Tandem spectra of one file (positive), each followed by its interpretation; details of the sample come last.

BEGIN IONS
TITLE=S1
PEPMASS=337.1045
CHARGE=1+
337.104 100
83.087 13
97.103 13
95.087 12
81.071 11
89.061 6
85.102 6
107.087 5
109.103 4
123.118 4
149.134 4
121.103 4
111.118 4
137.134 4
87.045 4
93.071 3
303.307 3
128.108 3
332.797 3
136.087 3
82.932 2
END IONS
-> Tentative composition C18H18NaO5+. A better scan would help confirm this. RT 6.9 min.

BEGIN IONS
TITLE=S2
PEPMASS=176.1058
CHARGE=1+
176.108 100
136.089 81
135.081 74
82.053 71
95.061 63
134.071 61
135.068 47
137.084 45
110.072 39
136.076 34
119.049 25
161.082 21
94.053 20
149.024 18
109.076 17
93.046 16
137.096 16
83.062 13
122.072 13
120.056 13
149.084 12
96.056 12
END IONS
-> Low-mass fragments fit 161.082 C8H9N4+, 137.096 C9H13O+, 136.076 C8H10NO+, 135.081 C9H11O+, 134.071 C7H8N3+, 120.056 C6H6N3+, 109.076 C6H9N2+. Often a marker: 136.076 (tyrosine immonium); isomers are possible. No confident formula. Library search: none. RT 6.9 min.

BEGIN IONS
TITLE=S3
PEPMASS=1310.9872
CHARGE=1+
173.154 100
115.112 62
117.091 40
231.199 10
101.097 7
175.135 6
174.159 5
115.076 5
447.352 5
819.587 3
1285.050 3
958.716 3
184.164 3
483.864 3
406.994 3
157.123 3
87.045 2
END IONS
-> Low-mass fragments fit 173.154 C10H21O2+, 117.091 C6H13O2+, 115.112 C7H15O+. No confident formula. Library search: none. RT 6.9 min.

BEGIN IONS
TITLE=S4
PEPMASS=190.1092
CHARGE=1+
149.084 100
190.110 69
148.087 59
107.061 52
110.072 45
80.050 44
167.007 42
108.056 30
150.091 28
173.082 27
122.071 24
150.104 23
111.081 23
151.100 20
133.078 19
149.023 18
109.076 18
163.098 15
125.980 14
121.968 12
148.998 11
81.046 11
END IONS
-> Precursor loses NH3 to 173.082, HCN to 163.098. Tentative composition C9H12N5+. A better scan would help confirm this. RT 7.0 min.

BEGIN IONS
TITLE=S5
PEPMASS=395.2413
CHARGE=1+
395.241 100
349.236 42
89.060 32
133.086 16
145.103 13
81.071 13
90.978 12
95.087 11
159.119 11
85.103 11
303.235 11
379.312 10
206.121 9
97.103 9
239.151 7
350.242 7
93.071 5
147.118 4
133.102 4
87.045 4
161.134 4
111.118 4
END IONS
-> Precursor loses CH2O2 to 349.236. Tentative composition C20H36NaO6+. A better scan would help confirm this. RT 7.0 min.

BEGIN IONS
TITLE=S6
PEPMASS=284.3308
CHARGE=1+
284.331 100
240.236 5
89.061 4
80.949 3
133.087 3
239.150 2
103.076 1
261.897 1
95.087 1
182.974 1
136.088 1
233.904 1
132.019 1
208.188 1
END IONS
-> Tentative composition C19H42N+. This spectrum alone may not be enough to confirm it. RT 7.0 min.

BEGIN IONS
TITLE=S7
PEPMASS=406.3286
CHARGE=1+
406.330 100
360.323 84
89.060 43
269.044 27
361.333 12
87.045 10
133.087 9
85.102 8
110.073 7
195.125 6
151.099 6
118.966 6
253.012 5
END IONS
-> Precursor loses CH2O2 to 360.323. C23H45NNaO3+; most likely C23H45NO3 as [M+Na]+. No structure assigned. Another ion of the same compound would help confirm this. (p = 0.79). RT 7.1 min.

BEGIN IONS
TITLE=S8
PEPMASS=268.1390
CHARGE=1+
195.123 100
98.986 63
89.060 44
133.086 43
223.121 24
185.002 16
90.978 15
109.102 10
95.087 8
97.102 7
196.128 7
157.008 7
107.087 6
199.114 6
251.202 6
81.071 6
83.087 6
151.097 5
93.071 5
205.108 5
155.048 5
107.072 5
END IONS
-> Tentative composition C10H22NO7+. This spectrum alone may not be enough to confirm it. (p = 0.84). RT 7.1 min.

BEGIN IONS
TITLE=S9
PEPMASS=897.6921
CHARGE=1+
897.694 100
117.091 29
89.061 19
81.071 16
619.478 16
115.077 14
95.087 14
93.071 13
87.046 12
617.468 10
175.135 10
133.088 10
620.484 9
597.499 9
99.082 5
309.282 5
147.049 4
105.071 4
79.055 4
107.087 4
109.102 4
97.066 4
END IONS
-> Composition C57H94NaO6+; not identified further. A better scan would help confirm this. RT 7.1 min.

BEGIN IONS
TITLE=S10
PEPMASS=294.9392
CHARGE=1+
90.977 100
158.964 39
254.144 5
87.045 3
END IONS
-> Reads as inorganic or metal-containing ion. (p = 0.80). RT 7.2 min.

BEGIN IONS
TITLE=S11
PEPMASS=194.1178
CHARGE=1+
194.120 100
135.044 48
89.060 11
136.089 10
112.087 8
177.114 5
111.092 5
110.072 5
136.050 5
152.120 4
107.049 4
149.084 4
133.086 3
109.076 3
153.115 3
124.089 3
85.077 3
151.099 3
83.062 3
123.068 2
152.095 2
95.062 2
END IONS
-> Precursor loses C3H9N to 135.044. Low-mass fragments fit 107.049 C7H7O+, 89.060 C4H9O2+. Often a marker: 89.060 (polyethylene glycol unit); isomers are possible. Formula candidates: C11H16NO2+ (score 0.44, explains 57%). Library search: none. RT 7.2 min.

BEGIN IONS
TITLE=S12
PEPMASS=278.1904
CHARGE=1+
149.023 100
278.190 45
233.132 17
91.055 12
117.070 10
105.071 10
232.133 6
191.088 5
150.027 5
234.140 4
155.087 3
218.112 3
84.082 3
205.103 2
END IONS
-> Precursor loses C2H7N to 233.132. Composition C20H24N+; not identified further. Much of the strong signal is not assigned to this ion. RT 7.2 min.

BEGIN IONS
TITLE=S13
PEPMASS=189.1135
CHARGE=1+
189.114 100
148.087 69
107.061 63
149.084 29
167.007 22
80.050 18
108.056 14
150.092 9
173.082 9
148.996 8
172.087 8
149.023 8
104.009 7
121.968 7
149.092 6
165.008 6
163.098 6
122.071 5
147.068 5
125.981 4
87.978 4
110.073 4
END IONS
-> Precursor loses NH3 to 172.087. Tentative composition C10H13N4+. (p = 0.88). RT 7.2 min.

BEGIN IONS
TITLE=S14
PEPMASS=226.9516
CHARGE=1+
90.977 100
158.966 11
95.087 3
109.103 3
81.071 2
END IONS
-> Probably not a sample metabolite as such: salt cluster ion, C3HO4F3Na3+. (p = 0.97). RT 7.3 min.

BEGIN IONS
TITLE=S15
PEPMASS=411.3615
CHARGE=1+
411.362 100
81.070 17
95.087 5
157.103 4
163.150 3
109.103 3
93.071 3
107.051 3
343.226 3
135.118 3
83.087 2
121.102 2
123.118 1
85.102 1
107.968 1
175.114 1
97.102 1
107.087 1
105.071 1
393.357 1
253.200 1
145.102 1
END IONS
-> Low-mass fragments fit 145.102 C11H13+, 121.102 C9H13+, 81.070 C6H9+. No confident formula. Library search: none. RT 7.4 min.

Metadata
Source given for the study: environmental samples
Mass spectrometer: Q-Exactive
Preparation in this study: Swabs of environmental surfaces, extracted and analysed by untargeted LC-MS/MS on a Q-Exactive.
Setting: human habitat
Material: environmental swab
Title: MS Human Habitat Group 2
Keywords: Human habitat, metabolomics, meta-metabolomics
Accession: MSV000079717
